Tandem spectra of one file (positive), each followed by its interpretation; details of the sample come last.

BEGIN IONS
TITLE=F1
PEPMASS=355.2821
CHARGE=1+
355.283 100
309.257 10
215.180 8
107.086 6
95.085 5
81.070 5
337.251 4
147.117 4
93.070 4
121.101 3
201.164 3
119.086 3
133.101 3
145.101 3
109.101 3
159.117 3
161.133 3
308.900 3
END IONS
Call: Ion formula C19H40NaO4+; adduct and structure open. Another ion of the same compound would help confirm this. Elutes at 419 s.

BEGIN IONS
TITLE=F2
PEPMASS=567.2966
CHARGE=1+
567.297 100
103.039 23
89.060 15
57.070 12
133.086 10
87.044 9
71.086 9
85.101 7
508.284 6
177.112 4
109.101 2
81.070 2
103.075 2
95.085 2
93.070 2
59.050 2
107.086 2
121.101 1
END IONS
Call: Small ions: 121.101 C9H13+, 109.101 C8H13+, 107.086 C8H11+, 103.075 C5H11O2+, 103.039 C4H7O3+, 95.085 C7H11+, 93.070 C7H9+, 89.060 C4H9O2+, 87.044 C4H7O2+, 85.101 C6H13+, 81.070 C6H9+, 71.086 C5H11+, 59.050 C3H7O+, 57.070 C4H9+. Tentative formulas, best first: C33H43O8+ 0.22. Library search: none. Elutes at 421 s.

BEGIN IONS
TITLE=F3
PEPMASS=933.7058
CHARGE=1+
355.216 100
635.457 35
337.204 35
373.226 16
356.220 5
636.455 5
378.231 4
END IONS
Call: Ion formula probably C48H101O16+. Another ion of the same compound would help confirm this. Some main peaks are unassigned, so the spectrum may be mixed. Elutes at 425 s.

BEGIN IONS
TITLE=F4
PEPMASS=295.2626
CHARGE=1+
295.262 100 precursor
95.085 92 C7H11+
81.070 88 C6H9+
69.070 73 C5H9+
83.086 52 C6H11+
57.070 47 C4H9+
67.055 45 C5H7+
109.101 45 C8H13+ loss of C11H22O2
205.091 44
87.044 40 C4H7O2+
97.101 39 C7H13+ loss of C12H22O2
93.070 38 C7H9+
71.086 36 C5H11+
55.055 36 C4H7+
274.178 32
135.117 31 C10H15+ loss of C9H20O2
107.086 29 C8H11+ loss of C11H24O2
121.101 29 C9H13+ loss of C10H22O2
END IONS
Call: Tentatively the lipid FA 18:1;O methyl ester (C19H36O3, [M+H-H2O]+). Elutes at 426 s.

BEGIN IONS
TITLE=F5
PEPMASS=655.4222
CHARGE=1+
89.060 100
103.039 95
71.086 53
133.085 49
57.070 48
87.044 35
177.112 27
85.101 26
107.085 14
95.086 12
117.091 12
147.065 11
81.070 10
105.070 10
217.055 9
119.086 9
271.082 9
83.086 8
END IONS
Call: Small ions: 119.086 C9H11+, 117.091 C6H13O2+, 107.085 C8H11+, 105.070 C8H9+, 103.039 C4H7O3+, 95.086 C7H11+, 89.060 C4H9O2+, 87.044 C4H7O2+, 85.101 C6H13+, 83.086 C6H11+, 81.070 C6H9+, 71.086 C5H11+, 57.070 C4H9+. Tentative formulas, best first: C39H59O8+ 0.22; C32H63O13+ 0.18. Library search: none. Elutes at 426 s.

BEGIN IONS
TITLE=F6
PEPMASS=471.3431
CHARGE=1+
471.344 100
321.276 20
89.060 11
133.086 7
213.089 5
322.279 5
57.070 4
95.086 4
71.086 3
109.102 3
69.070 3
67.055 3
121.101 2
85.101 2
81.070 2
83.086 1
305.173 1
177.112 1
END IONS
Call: Small ions: 121.101 C9H13+, 109.102 C8H13+, 95.086 C7H11+, 89.060 C4H9O2+, 85.101 C6H13+, 83.086 C6H11+, 81.070 C6H9+, 71.086 C5H11+, 69.070 C5H9+, 67.055 C5H7+, 57.070 C4H9+. Formula: undetermined. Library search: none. Elutes at 432 s.

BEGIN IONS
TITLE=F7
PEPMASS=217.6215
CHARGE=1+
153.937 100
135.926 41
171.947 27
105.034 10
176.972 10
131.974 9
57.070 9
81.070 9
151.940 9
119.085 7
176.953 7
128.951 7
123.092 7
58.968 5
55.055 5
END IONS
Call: Reads as inorganic or metal-containing ion. Elutes at 434 s.

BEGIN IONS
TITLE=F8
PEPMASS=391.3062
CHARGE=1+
149.023 100
71.086 44 C5H11+
103.039 39 C4H7O3+
87.044 39 C4H7O2+
57.070 38 C4H9+
163.097 36 C7H15O4+
89.060 30
59.050 20 C3H7O+
103.075 17 C5H11O2+
85.101 16 C6H13+
77.060 11 C3H9O2+
133.086 9
167.034 8
209.102 7 C8H17O6+ loss of C13H26
191.091 7 C8H15O5+
59.061 7
107.070 5 C4H11O3+
151.097 5 C6H15O4+
END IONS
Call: Likely formula C21H42O6 ([M+H]+, ion C21H43O6+). Elutes at 435 s.
Structure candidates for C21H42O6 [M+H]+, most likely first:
- 2-[2-[2-(2-tridecoxyethoxy)ethoxy]ethoxy]acetic acid, CCCCCCCCCCCCCOCCOCCOCCOCC(=O)O, p=0.18
- tridecyl 2-[2-[2-(2-hydroxyethoxy)ethoxy]ethoxy]acetate, CCCCCCCCCCCCCOC(=O)COCCOCCOCCO, p=0.09
- none of these, p=0.73

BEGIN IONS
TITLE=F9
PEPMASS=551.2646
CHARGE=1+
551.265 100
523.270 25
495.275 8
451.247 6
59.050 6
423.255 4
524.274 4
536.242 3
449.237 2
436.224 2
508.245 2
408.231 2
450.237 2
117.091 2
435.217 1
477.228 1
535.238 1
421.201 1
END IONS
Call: Losses from the precursor: CO to 523.270. Small ions: 117.091 C6H13O2+, 59.050 C3H7O+. Formula: undetermined. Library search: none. Elutes at 437 s.

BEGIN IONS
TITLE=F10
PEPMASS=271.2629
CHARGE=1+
95.086 100 C7H11+ loss of C10H24O2
81.070 71 C6H9+ loss of C11H26O2
109.101 49 C8H13+ loss of C9H22O2
83.086 38 C6H11+ loss of C11H24O2
67.055 38 C5H7+
97.101 30 C7H13+ loss of C10H22O2
69.070 25 C5H9+
57.070 21 C4H9+
151.076 19
123.117 18 C9H15+ loss of C8H20O2
55.055 17 C4H7+
111.117 10 C8H15+ loss of C9H20O2
71.049 10 C4H7O+
71.086 10 C5H11+
85.101 7 C6H13+ loss of C11H22O2
137.133 5 C10H17+ loss of C7H18O2
113.096 5 C7H13O+ loss of C10H22O
93.070 5 C7H9+ loss of C10H26O2
END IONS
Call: Likely formula C17H34O2 ([M+H]+, ion C17H35O2+). Class: Fatty Acyls. Elutes at 438 s.

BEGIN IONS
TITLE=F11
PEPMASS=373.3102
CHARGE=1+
149.096 100 C10H13O+
331.224 17
109.101 12 C8H13+
81.070 11 C6H9+
332.227 10
95.086 7 C7H11+
107.086 4 C8H11+
123.117 4
121.101 4
69.070 3
150.100 3
373.312 3 precursor
161.133 3
55.055 3
83.086 3
97.101 2
93.070 2
END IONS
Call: Ion formula probably C25H41O2+. A better scan would help confirm this. Elutes at 442 s.

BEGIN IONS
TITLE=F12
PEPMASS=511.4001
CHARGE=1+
255.232 100 C16H31O2+
256.235 35
95.086 33 C7H11+
81.070 26 C6H9+
89.060 26
71.086 18 C5H11+
57.070 17 C4H9+
69.070 17 C5H9+
67.055 17 C5H7+
109.101 16 C8H13+
85.101 16 C6H13+
93.070 14 C7H9+
133.086 13
83.086 13 C6H11+
121.101 12 C9H13+
107.085 12 C8H11+
133.101 11 C10H13+
135.117 11 C10H15+
END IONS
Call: Ion formula probably C30H55O6+. Elutes at 442 s.

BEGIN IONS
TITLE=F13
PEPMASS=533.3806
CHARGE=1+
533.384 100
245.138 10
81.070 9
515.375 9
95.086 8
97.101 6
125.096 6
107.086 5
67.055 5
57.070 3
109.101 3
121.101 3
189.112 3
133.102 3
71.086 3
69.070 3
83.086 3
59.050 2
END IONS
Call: Small ions: 125.096 C8H13O+, 121.101 C9H13+, 109.101 C8H13+, 107.086 C8H11+, 97.101 C7H13+, 95.086 C7H11+, 83.086 C6H11+, 81.070 C6H9+, 71.086 C5H11+, 69.070 C5H9+, 67.055 C5H7+, 59.050 C3H7O+, 57.070 C4H9+. Formula: undetermined. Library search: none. Elutes at 443 s.

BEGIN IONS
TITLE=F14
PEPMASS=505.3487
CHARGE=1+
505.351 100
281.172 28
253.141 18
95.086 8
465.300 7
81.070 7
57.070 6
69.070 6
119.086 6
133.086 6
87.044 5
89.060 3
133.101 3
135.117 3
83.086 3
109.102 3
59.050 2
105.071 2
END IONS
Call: Small ions: 135.117 C10H15+, 133.101 C10H13+, 119.086 C9H11+, 109.102 C8H13+, 105.071 C8H9+, 95.086 C7H11+, 89.060 C4H9O2+, 87.044 C4H7O2+, 83.086 C6H11+, 81.070 C6H9+, 69.070 C5H9+, 59.050 C3H7O+, 57.070 C4H9+. Tentative formulas, best first: C28H50NaO6+ 0.10. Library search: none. Elutes at 444 s.

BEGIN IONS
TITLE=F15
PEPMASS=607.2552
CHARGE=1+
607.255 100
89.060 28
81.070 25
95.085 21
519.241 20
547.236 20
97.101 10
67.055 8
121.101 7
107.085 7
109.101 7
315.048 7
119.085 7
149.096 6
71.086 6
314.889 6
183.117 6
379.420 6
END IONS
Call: Losses from the precursor: C2H4O2 to 547.236. Small ions: 149.096 C10H13O+, 121.101 C9H13+, 119.085 C9H11+, 109.101 C8H13+, 107.085 C8H11+, 97.101 C7H13+, 95.085 C7H11+, 89.060 C4H9O2+, 81.070 C6H9+, 71.086 C5H11+, 67.055 C5H7+. Tentative formulas, best first: C22H43N2O17+ 0.11. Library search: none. Elutes at 448 s.

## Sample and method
Organism or sample type: Homo sapiens
Mass spectrometer: Q Exactive
Dose: 20 mg feces
Material: feces
Method: C18 RP-UHPLC Q Exactive positive
Study: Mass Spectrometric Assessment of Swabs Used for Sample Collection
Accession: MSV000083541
